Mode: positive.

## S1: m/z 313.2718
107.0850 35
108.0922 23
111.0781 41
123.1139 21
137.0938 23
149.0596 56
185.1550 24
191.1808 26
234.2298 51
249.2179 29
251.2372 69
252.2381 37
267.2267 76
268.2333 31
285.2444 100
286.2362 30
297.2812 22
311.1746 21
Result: Ion formula probably C19H37O3+. This scan alone may not settle the call. Much of the strong signal is not assigned to this ion. It comes off at 451 s.

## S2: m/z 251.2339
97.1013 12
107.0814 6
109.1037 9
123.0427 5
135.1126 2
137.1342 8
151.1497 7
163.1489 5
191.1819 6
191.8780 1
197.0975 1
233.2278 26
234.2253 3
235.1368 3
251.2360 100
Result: No formula scored well. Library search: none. It comes off at 450 s.

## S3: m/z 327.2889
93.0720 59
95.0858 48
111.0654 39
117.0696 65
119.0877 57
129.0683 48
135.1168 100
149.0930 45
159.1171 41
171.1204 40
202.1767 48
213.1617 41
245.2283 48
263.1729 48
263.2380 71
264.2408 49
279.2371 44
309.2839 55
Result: Ion formula probably C20H39O3+. Much of the strong signal is not assigned to this ion. It comes off at 457 s.

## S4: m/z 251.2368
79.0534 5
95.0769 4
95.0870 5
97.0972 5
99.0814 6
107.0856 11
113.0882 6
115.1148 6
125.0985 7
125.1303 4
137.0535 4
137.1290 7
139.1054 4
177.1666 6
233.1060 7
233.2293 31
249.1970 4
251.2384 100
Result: Ion formula C17H31O+; adduct and structure open. It comes off at 452 s.

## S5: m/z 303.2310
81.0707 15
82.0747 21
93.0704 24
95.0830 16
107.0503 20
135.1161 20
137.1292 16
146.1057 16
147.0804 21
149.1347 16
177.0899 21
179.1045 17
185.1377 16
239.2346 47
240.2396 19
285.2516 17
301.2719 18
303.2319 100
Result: Likely formula C20H30O2 ([M+H]+, ion C20H31O2+). It comes off at 463 s.

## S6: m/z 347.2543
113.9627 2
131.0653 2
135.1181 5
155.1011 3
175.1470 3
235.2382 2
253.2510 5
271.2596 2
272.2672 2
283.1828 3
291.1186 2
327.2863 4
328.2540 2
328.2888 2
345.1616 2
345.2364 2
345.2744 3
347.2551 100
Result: Ion formula probably C20H36NaO3+. Another ion of the same compound would help confirm this. It comes off at 454 s.

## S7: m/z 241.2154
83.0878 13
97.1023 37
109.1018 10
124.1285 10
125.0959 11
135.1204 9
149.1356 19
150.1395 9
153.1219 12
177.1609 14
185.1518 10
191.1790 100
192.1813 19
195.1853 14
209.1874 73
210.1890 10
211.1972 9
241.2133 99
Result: Mass differences fit C4H8 to 185.1518. Fragments with one fitting formula: 109.1018 C8H13+, 97.1023 C7H13+. No formula scored well. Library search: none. It comes off at 453 s.

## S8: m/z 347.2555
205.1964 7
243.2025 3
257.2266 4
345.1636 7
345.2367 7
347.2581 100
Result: Ion formula probably C20H36NaO3+. Another ion of the same compound would help confirm this. It comes off at 455 s.

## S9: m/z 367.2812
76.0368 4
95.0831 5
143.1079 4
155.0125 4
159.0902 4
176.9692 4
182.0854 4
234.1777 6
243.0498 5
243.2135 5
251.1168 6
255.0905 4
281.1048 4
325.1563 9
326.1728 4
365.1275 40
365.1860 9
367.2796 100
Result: Ion formula probably C20H40NaO4+. Another ion of the same compound would help confirm this. It comes off at 453 s.

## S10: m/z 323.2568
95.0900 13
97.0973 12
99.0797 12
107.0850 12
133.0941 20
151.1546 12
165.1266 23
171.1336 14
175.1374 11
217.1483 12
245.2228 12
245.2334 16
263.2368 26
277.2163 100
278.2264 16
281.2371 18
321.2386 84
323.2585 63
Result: Ion formula C20H35O3+; adduct and structure open. It comes off at 441 s.

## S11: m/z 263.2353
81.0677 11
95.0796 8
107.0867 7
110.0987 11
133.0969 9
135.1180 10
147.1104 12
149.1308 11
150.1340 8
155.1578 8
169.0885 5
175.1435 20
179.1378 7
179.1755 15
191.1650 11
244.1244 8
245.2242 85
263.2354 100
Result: Ion formula C18H31O+; adduct and structure open. It comes off at 451 s.

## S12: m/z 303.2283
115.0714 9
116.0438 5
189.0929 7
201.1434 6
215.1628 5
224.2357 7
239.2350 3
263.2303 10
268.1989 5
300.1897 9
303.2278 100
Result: Ion formula C18H32NaO2+; adduct and structure open. Another ion of the same compound would help confirm this. It comes off at 451 s.

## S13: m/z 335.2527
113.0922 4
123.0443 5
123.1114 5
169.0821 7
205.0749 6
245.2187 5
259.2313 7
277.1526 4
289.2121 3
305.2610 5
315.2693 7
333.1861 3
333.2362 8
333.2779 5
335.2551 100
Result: Ion formula probably C19H36NaO3+. Another ion of the same compound would help confirm this. It comes off at 451 s.

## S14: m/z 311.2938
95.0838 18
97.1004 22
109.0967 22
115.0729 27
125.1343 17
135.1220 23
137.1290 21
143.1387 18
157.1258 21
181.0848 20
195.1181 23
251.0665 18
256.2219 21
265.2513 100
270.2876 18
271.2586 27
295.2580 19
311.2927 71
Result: Likely the lipid FA 18:1 ethyl ester (C20H38O2, [M+H]+). Much of the strong signal is not assigned to this ion. It comes off at 464 s.

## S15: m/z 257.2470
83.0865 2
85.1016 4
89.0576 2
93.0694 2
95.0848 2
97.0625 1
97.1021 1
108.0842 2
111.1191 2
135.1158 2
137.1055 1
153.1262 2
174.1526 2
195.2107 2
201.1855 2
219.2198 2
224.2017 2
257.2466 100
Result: Ion formula C16H33O2+; adduct and structure open. It comes off at 455 s.

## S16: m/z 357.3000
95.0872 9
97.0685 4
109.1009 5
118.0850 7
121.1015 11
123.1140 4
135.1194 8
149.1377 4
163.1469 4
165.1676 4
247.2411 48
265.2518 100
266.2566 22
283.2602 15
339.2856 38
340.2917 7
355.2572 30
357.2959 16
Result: Ion formula C21H41O4+; adduct and structure open. This scan alone may not settle the call. (p = 0.98). It comes off at 442 s.
Peaks:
  m/z 109.1009 C8H13+
  m/z 121.1015 C9H13+
  m/z 163.1469 C12H19+
  m/z 247.2411 C18H31+
  m/z 265.2518 C18H33O+ loss of C3H8O3
  m/z 357.2959 C21H41O4+ (precursor)

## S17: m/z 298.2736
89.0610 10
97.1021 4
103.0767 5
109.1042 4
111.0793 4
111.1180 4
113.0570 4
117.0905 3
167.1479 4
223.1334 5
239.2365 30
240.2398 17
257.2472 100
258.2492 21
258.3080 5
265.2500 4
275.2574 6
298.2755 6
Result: Ion formula C18H36NO2+; adduct and structure open. This scan alone may not settle the call. (p = 0.93). It comes off at 461 s.
Peaks:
  m/z 97.1021 C7H13+
  m/z 239.2365 C16H31O+ loss of C2H5NO
  m/z 257.2472 C16H33O2+ loss of C2H3N
  m/z 298.2755 C18H36NO2+ (precursor)

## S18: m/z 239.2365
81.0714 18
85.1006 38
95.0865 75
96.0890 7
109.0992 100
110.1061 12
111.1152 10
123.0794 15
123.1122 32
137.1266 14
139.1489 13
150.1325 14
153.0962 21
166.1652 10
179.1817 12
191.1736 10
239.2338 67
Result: Fragments with one fitting formula: 139.1489 C10H19+, 95.0865 C7H11+, 85.1006 C6H13+. No formula scored well. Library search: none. It comes off at 460 s.

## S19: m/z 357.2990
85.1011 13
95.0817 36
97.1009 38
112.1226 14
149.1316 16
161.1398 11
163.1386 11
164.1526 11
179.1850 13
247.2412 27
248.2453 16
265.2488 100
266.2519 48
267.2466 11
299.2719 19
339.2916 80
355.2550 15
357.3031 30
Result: Likely formula C21H40O4 ([M+H]+, ion C21H41O4+). Much of the strong signal is not assigned to this ion. It comes off at 445 s.

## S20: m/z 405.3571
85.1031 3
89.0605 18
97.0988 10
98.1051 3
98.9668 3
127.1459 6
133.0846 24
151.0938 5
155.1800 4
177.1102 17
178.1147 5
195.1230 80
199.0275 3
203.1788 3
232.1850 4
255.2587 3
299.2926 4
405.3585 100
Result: Likely formula C23H48O5 ([M+H]+, ion C23H49O5+). This scan alone may not settle the call. (p = 0.86). It comes off at 464 s.
Ranked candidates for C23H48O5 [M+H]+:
  2-[2-[2-(2-pentadecoxyethoxy)ethoxy]ethoxy]ethanol, CCCCCCCCCCCCCCCOCCOCCOCCOCCO (0.31)
  1-[2-[2-[2-(2-pentoxyethoxy)ethoxy]ethoxy]ethoxy]decane, CCCCCCCCCCOCCOCCOCCOCCOCCCCC (0.05)
  1-[2-[2-[2-(2-heptoxyethoxy)ethoxy]ethoxy]ethoxy]octane, CCCCCCCCOCCOCCOCCOCCOCCCCCCC (0.04)
  2-[2-[2-(4-tridecoxybutoxy)ethoxy]ethoxy]ethanol, CCCCCCCCCCCCCOCCCCOCCOCCOCCO (0.04)
  2-[2-[2-(2-pentadecan-8-yloxyethoxy)ethoxy]ethoxy]ethanol, CCCCCCCC(CCCCCCC)OCCOCCOCCOCCO (0.03)
  other (0.53)
Peaks:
  m/z 155.1800 C11H23+
  m/z 195.1230 C8H19O5+
  m/z 299.2926 C19H39O2+
  m/z 405.3585 C23H49O5+ (precursor)

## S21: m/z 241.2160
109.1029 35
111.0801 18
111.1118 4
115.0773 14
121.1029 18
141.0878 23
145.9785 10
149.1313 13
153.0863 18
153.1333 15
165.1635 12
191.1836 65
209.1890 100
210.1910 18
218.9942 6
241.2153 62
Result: A weak lead: FA 14:1 methyl ester, C15H28O2, [M+H]+. Much of the strong signal is not assigned to this ion. It comes off at 456 s.

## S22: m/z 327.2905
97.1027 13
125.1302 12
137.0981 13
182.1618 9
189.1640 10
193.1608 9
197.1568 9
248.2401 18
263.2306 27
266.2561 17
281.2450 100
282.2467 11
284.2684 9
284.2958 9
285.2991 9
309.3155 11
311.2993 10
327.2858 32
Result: Ion formula probably C20H39O3+. This scan alone may not settle the call. It comes off at 465 s.

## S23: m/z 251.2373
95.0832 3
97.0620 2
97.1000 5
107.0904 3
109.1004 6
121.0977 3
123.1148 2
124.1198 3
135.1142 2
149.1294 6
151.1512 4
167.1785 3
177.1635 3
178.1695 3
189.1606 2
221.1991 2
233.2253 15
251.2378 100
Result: Ion formula C17H31O+; adduct and structure open. It comes off at 448 s.

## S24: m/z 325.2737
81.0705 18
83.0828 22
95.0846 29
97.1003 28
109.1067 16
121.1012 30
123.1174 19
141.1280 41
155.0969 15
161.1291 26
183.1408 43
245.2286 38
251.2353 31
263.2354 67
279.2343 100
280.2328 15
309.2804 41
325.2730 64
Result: Ion formula probably C20H37O3+. It comes off at 454 s.

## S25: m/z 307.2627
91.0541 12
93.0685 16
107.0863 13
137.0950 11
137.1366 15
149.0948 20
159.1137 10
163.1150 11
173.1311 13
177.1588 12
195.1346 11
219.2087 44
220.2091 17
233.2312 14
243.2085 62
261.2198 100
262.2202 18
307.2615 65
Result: A weak lead: FA 18:3 ethyl ester, C20H34O2, [M+H]+. This scan alone may not settle the call. (p = 0.54). It comes off at 443 s.
Peaks:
  m/z 91.0541 C7H7+
  m/z 93.0685 C7H9+
  m/z 107.0863 C8H11+
  m/z 137.0950 C9H13O+
  m/z 149.0948 C10H13O+
  m/z 243.2085 C18H27+ loss of C2H8O2
  m/z 261.2198 C18H29O+ loss of C2H6O
  m/z 307.2615 C20H35O2+ (precursor)

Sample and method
Species: Homo sapiens
MS platform: maXis
Preparation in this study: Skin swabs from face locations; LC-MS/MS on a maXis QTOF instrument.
Time: day 1, 8 hours after first use
Material: facial skin swab
Treatment: Colgate facial cleanser
Title: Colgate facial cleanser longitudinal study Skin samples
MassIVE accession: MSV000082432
